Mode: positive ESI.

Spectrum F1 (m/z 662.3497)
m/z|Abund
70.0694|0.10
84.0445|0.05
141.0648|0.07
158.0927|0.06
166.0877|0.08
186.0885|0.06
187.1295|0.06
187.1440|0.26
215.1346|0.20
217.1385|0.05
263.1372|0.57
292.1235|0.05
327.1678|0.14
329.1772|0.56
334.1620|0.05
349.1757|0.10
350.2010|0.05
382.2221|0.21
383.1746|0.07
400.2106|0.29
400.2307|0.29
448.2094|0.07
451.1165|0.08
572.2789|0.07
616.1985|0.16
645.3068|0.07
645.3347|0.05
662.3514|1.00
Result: Fragments with one fitting formula: 166.0877 C9H12NO2+, 84.0445 C4H6NO+. tR 764 s.

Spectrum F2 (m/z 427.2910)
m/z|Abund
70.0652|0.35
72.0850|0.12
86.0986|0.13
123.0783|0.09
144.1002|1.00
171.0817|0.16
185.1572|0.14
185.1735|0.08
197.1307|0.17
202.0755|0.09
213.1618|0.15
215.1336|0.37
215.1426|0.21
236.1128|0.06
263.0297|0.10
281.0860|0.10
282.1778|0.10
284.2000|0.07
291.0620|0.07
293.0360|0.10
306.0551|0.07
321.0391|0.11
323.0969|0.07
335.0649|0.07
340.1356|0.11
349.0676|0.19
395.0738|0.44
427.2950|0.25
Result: Ion formula probably C21H39N4O5+. The call may need more than this one scan. tR 765 s.

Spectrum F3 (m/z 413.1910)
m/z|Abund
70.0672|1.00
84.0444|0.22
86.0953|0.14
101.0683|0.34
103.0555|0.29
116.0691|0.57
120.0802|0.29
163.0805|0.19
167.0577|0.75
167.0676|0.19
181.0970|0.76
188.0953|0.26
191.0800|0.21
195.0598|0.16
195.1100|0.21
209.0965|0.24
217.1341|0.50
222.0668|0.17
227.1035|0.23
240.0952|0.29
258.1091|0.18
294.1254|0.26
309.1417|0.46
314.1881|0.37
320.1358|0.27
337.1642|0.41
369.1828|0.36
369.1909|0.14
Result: Fragments with one fitting formula: 103.0555 C8H7+, 86.0953 C5H12N+, 84.0444 C4H6NO+. tR 766 s.

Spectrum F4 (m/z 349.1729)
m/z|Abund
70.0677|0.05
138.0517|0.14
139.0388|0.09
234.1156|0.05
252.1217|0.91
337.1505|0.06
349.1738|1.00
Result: Ion formula probably C16H26N2NaO5+. Another ion of the same compound would help confirm this. Estimated probability 0.85. tR 767 s.
Annotated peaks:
  138.0517 C5H9NNaO2+
  139.0388 C7H7O3+
  349.1738 precursor

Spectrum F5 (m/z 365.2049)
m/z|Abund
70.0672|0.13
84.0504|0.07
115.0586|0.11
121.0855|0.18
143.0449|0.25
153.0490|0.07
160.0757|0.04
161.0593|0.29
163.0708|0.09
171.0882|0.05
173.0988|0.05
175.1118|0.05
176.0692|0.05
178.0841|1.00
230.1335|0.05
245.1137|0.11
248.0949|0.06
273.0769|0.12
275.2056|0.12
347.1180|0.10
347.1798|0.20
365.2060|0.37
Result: Fragments with one fitting formula: 143.0449 C5H7N2O3+, 121.0855 C5H13O3+. tR 767 s.

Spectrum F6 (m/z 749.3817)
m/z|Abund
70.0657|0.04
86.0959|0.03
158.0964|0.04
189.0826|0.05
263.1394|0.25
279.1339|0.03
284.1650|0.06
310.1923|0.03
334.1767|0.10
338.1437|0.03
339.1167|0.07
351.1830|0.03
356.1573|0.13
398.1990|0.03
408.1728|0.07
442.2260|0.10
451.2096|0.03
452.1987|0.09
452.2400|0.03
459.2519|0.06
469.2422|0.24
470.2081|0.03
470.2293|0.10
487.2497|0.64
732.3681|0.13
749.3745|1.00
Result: Fragments with one fitting formula: 158.0964 C11H12N+, 70.0657 C4H8N+. tR 767 s.

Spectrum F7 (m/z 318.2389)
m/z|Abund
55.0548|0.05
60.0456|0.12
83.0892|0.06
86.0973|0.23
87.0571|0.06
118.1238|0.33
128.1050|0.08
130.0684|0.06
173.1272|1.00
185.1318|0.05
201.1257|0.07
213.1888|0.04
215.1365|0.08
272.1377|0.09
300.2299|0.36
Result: Neutral losses: H2O to 300.2299. Fragments with one fitting formula: 118.1238 C6H16NO+, 86.0973 C5H12N+, 60.0456 C2H6NO+. tR 772 s.

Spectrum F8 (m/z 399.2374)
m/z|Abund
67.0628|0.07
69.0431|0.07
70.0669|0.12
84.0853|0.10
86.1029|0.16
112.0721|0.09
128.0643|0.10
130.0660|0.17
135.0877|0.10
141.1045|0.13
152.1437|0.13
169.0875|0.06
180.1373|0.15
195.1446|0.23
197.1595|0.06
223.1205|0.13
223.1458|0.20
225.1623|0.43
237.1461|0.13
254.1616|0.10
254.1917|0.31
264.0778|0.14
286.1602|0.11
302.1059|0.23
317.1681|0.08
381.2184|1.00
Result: Fragments with one fitting formula: 152.1437 C10H18N+, 130.0660 C9H8N+. tR 772 s.

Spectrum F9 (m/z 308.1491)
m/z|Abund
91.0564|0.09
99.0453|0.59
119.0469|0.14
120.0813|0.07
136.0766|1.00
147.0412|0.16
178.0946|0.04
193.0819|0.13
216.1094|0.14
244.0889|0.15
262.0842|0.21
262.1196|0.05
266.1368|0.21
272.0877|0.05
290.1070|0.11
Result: Ion formula probably C16H22NO5+. The call may need more than this one scan. Estimated probability 0.69. tR 775 s.
Annotated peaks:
  99.0453 C5H7O2+
  120.0813 C8H10N+
  136.0766 C8H10NO+
  262.0842 C14H14O5+•

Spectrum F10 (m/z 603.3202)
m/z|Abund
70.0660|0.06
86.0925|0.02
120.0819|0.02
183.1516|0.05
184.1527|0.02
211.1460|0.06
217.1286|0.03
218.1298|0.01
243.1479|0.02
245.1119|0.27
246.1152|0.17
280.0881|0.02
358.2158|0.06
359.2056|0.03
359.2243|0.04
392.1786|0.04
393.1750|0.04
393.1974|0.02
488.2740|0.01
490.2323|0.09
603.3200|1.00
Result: Likely formula C30H43N5O8 ([M+H]+, ion C30H44N5O8+). What was isolated is the M+1 isotope of that ion. Estimated probability 0.85. tR 775 s.

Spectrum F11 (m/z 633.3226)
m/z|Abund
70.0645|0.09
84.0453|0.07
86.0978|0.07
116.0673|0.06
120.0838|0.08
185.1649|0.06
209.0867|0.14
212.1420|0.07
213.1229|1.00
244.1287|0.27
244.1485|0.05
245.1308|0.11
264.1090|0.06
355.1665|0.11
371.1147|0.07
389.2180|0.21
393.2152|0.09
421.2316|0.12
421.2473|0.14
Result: Fragments with one fitting formula: 84.0453 C4H6NO+, 70.0645 C4H8N+. tR 776 s.

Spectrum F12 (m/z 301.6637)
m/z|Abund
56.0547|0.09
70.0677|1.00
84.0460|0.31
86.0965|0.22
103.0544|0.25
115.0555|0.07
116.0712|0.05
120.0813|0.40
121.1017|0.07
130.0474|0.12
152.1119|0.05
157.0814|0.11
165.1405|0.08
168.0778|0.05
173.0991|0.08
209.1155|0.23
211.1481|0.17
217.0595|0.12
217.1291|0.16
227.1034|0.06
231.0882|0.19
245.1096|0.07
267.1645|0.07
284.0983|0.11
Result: Fragments with one fitting formula: 86.0965 C5H12N+. tR 778 s.

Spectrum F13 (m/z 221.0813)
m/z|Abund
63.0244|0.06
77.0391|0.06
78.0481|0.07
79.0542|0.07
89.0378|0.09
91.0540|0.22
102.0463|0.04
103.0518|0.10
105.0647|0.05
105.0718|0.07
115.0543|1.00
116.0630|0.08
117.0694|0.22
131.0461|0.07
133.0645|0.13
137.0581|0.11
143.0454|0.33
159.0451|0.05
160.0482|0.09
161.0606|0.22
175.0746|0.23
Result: Likely formula C12H12O4 ([M+H]+, ion C12H13O4+). Estimated probability 0.86. tR 780 s.
Annotated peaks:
  77.0391 C6H5+
  79.0542 C6H7+
  89.0378 C7H5+
  91.0540 C7H7+
  115.0543 C9H7+
  117.0694 C9H9+
  133.0645 C9H9O+ loss of C3H4O3
  159.0451 C10H7O2+ loss of C2H6O2
  161.0606 C10H9O2+ loss of C2H4O2
  175.0746 C11H11O2+ loss of CH2O2

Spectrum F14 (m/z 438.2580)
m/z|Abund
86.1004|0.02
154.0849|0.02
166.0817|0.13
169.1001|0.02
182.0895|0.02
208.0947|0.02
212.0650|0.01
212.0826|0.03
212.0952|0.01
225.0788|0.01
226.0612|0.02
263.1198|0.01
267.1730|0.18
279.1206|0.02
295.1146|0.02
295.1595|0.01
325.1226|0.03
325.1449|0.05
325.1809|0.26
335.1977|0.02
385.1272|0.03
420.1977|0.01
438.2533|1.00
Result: Formula candidates: C22H36N3O6+ 0.08. tR 780 s.

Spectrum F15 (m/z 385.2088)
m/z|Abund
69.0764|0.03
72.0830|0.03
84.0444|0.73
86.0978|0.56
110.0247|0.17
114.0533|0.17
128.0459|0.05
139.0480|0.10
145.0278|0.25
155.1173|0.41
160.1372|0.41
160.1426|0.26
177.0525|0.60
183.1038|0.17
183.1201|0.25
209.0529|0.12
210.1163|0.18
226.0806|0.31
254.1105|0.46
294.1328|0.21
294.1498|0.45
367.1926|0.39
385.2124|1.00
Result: Fragments with one fitting formula: 110.0247 C5H4NO2+, 84.0444 C4H6NO+. tR 783 s.

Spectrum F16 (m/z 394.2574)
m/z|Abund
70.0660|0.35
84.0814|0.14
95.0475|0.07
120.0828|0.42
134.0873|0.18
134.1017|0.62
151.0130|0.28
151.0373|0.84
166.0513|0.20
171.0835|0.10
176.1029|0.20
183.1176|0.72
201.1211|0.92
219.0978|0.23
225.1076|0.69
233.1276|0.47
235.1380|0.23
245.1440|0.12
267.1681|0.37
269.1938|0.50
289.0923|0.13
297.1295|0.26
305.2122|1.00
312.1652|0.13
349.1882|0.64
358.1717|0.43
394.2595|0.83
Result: Ion formula probably C22H36NO5+. Another ion of the same compound would help confirm this. tR 783 s.

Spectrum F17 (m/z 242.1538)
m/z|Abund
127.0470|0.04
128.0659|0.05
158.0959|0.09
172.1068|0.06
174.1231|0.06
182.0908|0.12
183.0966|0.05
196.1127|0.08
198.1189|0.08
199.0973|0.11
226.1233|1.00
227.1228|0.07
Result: Formula candidates: C16H20NO+ 0.76. The first would be C16H19NO as [M+H]+. If C16H20NO+: fragment formulas: 226.1233 C15H16NO+, 196.1127 C14H14N+, 158.0959 C11H12N+. tR 784 s.

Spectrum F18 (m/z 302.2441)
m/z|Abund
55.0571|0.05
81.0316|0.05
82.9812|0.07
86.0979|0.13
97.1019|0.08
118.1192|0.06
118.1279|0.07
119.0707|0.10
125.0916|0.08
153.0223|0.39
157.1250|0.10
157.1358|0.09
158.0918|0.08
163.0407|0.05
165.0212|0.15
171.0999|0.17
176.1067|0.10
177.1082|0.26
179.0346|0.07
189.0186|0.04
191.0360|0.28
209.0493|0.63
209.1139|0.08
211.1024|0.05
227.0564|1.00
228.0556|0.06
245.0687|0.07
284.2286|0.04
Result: Fragments with one fitting formula: 119.0707 C5H11O3+, 97.1019 C7H13+. tR 786 s.

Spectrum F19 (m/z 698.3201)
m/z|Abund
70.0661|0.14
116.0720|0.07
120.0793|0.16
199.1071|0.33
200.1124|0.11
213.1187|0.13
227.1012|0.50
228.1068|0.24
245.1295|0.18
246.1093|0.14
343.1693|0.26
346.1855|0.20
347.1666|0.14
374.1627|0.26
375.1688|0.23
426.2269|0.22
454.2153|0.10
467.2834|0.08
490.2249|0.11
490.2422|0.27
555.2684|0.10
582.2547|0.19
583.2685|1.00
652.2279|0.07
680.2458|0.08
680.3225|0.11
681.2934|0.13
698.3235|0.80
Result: Neutral losses: NH3 to 681.2934. Fragments with one fitting formula: 116.0720 C5H10NO2+, 70.0661 C4H8N+. tR 787 s.

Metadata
Source given for the study: vinegar
Mass spectrometer: Agilent 5977B,  TripleTOF5600
Sample metadata: material: commercial vinegar
Study: Comprehensive Metabolomic Comparison of Five Cereal Vinegars Using Non-Targeted and Chemical Isotope Labeling LC-MS Analysis
